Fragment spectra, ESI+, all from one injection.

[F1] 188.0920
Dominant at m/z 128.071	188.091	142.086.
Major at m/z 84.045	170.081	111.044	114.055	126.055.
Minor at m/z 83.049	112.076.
Mass differences fit H2O to 170.081, CH2O2 to 142.086, C2H4O2 to 128.071. Composition C8H14NO4+; not identified further. Class: Organooxygen compounds. A better scan would help confirm this. tR 0.9 min.

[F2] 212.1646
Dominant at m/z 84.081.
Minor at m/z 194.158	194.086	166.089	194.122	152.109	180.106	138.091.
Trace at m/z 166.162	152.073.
Small ions: 138.091 C8H12NO+, 84.081 C5H10N+. Possible markers: 84.081 (lysine or pipecolate immonium). Candidate ion formulas, none certain: C12H22NO2+, score 0.16. tR 2.9 min.

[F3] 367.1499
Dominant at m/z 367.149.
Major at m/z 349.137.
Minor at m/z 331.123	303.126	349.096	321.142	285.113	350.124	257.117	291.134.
Mass differences fit NH3 to 350.124. Best ion formula, uncertain: C17H23N2O7+. A better scan would help confirm this. tR 3.2 min.

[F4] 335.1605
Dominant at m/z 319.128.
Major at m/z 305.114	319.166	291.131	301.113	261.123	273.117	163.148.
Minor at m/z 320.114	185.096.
Small ions: 163.148 C12H19+. tR 3.5 min.

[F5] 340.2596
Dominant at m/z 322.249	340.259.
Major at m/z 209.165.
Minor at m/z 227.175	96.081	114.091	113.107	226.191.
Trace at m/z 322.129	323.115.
Mass differences fit H2O to 322.249. Fragment formulas: 322.249 C18H32N3O2+, 227.175 C12H23N2O2+, 209.165 C12H21N2O+, 114.091 C6H12NO+, 113.107 C6H13N2+, 96.081 C6H10N+. Likely O=C1CCCCCNC(=O)CCCCCNC(=O)CCCCCN1 (C18H33N3O3, [M+H]+). Class: Lactams. tR 3.7 min.
Possible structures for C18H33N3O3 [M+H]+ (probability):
- O=C1CCCCCNC(=O)CCCCCNC(=O)CCCCCN1 75%
- other 25%

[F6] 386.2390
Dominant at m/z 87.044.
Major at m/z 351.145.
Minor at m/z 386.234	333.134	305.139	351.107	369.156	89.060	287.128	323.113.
Peaks explained: 89.060 C4H9O2+, 87.044 C4H7O2+. Likely formula C16H32O9 ([M+NH4]+, ion C16H36NO9+). tR 4.4 min.

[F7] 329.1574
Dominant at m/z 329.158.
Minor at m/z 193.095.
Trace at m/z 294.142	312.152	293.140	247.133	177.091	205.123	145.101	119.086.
Likely formula C14H26O7 ([M+Na]+, ion C14H26NaO7+). A better scan would help confirm this. tR 5.3 min.

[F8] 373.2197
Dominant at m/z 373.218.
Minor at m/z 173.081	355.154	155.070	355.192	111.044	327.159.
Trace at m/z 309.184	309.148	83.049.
Small ions: 173.081 C8H13O4+, 155.070 C8H11O3+, 111.044 C6H7O2+, 83.049 C5H7O+. tR 6.6 min.

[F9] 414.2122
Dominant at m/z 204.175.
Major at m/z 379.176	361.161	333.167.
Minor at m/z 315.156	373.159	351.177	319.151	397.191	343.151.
Mass differences fit H2O + NH3 to 379.176. Composition C20H32NO8+; not identified further. A better scan would help confirm this. tR 6.8 min.

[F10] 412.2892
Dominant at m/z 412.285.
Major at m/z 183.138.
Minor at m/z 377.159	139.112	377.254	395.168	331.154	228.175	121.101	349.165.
Small ions: 139.112 C9H15O+, 121.101 C9H13+. tR 6.8 min.

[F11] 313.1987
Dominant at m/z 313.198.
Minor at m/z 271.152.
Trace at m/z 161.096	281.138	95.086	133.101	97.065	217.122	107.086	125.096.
Mass differences fit C3H6 to 271.152. Likely formula C15H30O5 ([M+Na]+, ion C15H30NaO5+). Another ion of the same compound would help confirm this. tR 7.4 min.

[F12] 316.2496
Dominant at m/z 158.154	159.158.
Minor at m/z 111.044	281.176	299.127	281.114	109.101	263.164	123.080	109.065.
Small ions: 158.154 C9H20NO+, 111.044 C6H7O2+, 109.101 C8H13+, 109.065 C7H9O+. tR 8.1 min.

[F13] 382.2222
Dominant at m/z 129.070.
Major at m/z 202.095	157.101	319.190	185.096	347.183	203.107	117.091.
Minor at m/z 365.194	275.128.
Best ion formula, uncertain: C20H32NO6+. Another ion of the same compound would help confirm this. tR 8.7 min.

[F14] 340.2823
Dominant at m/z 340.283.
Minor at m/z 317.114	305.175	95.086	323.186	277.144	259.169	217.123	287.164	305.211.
Composition C18H39NNaO3+; not identified further. Another ion of the same compound would help confirm this. tR 8.9 min.

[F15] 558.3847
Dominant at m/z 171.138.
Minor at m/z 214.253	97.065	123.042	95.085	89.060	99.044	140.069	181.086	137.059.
Candidate ion formulas, none certain: C26H56NO11+, score 0.53. If right, neutral C26H52O11, [M+NH4]+. Assuming C26H56NO11+: main product ions: 214.253 C14H32N+, 171.138 C10H19O2+, 97.065 C6H9O+, 95.085 C7H11+. tR 9.3 min.

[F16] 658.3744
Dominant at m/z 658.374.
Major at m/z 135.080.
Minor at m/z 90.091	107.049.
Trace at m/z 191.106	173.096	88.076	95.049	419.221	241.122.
Candidate ion formulas, none certain: C40H52NO7+, score 0.75. If right, neutral C40H51NO7, [M+H]+. Assuming C40H52NO7+: fragment formulas: 191.106 C12H15O2+, 135.080 C9H11O+, 107.049 C7H7O+, 90.091 C4H12NO+. tR 9.3 min.

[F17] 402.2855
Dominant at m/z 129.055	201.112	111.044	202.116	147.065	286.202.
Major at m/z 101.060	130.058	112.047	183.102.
Composition C21H40NO6+; not identified further. A better scan would help confirm this. tR 9.5 min.

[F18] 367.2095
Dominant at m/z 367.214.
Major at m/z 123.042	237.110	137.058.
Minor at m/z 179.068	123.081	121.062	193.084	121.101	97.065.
Small ions: 121.101 C9H13+, 97.065 C6H9O+. Candidate ion formulas, none certain: C18H32NaO6+, score 0.22. tR 9.6 min.

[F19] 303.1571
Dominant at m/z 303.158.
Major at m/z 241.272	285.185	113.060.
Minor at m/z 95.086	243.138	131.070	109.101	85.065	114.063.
Best ion formula, uncertain: C16H24NaO4+. Possibly formed in the source. tR 9.8 min.

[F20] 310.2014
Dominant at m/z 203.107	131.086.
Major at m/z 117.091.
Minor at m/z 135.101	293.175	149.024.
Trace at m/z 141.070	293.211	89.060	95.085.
Fragment formulas: 293.175 C17H25O4+, 149.024 C8H5O3+, 135.101 C6H15O3+, 131.086 C10H11+, 117.091 C6H13O2+. Likely formula C17H24O4 ([M+NH4]+, ion C17H28NO4+). tR 9.9 min.

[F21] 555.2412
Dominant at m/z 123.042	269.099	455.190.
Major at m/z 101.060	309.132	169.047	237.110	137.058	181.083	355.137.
Small ions: 101.060 C5H9O2+. Candidate ion formulas, none certain: C25H40NaO12+, score 0.47. tR 9.9 min.

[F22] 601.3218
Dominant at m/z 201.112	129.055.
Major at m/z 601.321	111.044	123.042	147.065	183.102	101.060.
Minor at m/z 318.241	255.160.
Main product ions: 201.112 C10H17O4+, 129.055 C6H9O3+. Likely (AA-BD)3 cyclic, O=C1CCCCC(=O)OCCCCOC(=O)CCCCC(=O)OCCCCOC(=O)CCCCC(=O)OCCCCO1 (C30H48O12, [M+H]+). Class: Carboxylic acids and derivatives. tR 10.3 min.
Possible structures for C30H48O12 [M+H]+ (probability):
- (AA-BD)3 cyclic, O=C1CCCCC(=O)OCCCCOC(=O)CCCCC(=O)OCCCCOC(=O)CCCCC(=O)OCCCCO1 77%
- other 23%

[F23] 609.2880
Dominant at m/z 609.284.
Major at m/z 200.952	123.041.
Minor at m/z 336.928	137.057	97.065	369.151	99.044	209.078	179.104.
Small ions: 99.044 C5H7O2+, 97.065 C6H9O+. tR 10.3 min.

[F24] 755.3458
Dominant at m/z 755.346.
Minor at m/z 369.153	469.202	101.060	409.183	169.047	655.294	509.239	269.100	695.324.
Mass differences fit C2H4O2 to 695.324. Small ions: 101.060 C5H9O2+. tR 10.3 min.

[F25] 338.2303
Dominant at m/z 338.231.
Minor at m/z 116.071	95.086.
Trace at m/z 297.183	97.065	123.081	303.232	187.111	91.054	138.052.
Best ion formula, uncertain: C17H33NNaO4+. Another ion of the same compound would help confirm this. tR 10.3 min.

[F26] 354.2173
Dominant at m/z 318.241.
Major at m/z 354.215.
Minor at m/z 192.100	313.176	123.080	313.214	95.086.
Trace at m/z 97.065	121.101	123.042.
Mass differences fit HCl to 318.241. Small ions: 95.086 C7H11+. tR 10.5 min.

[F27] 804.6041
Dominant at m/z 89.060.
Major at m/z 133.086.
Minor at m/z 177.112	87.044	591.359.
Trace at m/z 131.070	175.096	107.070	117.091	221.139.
Main product ions: 591.359 C26H55O14+, 177.112 C8H17O4+, 133.086 C6H13O3+, 131.070 C6H11O3+, 89.060 C4H9O2+, 87.044 C4H7O2+. Best ion formula, uncertain: C40H86NO14+. Class: Organooxygen compounds. tR 11.2 min.
Possible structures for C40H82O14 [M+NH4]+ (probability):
- CCCCCCCCCCCCCCOCCOCCOCCOCCOCCOCCOCCOCCOCCOCCOCCOCCOCCO 42%
- other 58%

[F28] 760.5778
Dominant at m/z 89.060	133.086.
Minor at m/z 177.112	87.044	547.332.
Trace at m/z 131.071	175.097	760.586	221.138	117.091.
Fragment formulas: 177.112 C8H17O4+, 133.086 C6H13O3+, 89.060 C4H9O2+, 87.044 C4H7O2+. Likely formula C38H78O13 ([M+NH4]+, ion C38H82NO13+). Class: Organooxygen compounds. tR 11.2 min.
Possible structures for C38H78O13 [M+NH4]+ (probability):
- CCCCCCCCCCCCCCOCCOCCOCCOCCOCCOCCOCCOCCOCCOCCOCCOCCO 36%
- CCCCCCCCCCCCC(C)OCCOCCOCCOCCOCCOCCOCCOCCOCCOCCOCCOCCO (in silico) 3%
- other 61%

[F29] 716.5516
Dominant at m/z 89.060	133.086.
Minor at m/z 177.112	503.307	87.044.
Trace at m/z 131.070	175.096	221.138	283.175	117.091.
Tentatively CCCCCCCCCCCCCCOCCOCCOCCOCCOCCOCCOCCOCCOCCOCCOCCO or a related isomer (C36H74O12, [M+NH4]+). Class: Organooxygen compounds. A better scan would help confirm this. tR 11.2 min.
Possible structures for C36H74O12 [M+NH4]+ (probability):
- CCCCCCCCCCCCCCOCCOCCOCCOCCOCCOCCOCCOCCOCCOCCOCCO 59%
- other 41%

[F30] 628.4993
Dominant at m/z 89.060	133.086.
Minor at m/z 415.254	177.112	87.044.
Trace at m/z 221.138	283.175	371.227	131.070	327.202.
Main product ions: 133.086 C6H13O3+, 89.060 C4H9O2+. Tentatively CCCCCCCCCCCCCCOCCOCCOCCOCCOCCOCCOCCOCCOCCO or a related isomer (C32H66O10, [M+NH4]+). Class: Organooxygen compounds. tR 11.2 min.
Possible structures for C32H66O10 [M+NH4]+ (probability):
- CCCCCCCCCCCCCCOCCOCCOCCOCCOCCOCCOCCOCCOCCO 66%
- other 34%

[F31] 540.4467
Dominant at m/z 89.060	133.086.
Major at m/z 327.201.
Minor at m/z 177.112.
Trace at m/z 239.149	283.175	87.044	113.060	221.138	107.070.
Tentatively CCCCCCCCCCCCCCOCCOCCOCCOCCOCCOCCOCCO or a related isomer (C28H58O8, [M+NH4]+). Class: Organooxygen compounds. tR 11.2 min.
Possible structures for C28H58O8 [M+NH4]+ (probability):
- CCCCCCCCCCCCCCOCCOCCOCCOCCOCCOCCOCCO 61%
- other 39%

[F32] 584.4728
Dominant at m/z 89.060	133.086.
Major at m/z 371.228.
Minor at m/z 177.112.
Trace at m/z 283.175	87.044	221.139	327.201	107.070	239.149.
Main product ions: 371.228 C16H35O9+, 177.112 C8H17O4+, 133.086 C6H13O3+, 89.060 C4H9O2+. Tentatively CCCCCCCCCCCCCCOCCOCCOCCOCCOCCOCCOCCOCCO or a related isomer (C30H62O9, [M+NH4]+). Class: Organooxygen compounds. tR 11.2 min.
Possible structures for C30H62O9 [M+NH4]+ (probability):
- CCCCCCCCCCCCCCOCCOCCOCCOCCOCCOCCOCCOCCO 60%
- other 40%

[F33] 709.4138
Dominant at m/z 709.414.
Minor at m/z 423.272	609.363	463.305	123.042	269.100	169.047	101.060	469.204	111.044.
Peaks explained: 463.305 C27H43O6+, 423.272 C22H40NaO6+, 269.100 C11H18NaO6+, 123.042 C5H8NaO2+. Likely formula C36H62O12 ([M+Na]+, ion C36H62NaO12+). tR 11.4 min.

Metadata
Source given for the study: environmental samples
Instrument: Q Exactive
Study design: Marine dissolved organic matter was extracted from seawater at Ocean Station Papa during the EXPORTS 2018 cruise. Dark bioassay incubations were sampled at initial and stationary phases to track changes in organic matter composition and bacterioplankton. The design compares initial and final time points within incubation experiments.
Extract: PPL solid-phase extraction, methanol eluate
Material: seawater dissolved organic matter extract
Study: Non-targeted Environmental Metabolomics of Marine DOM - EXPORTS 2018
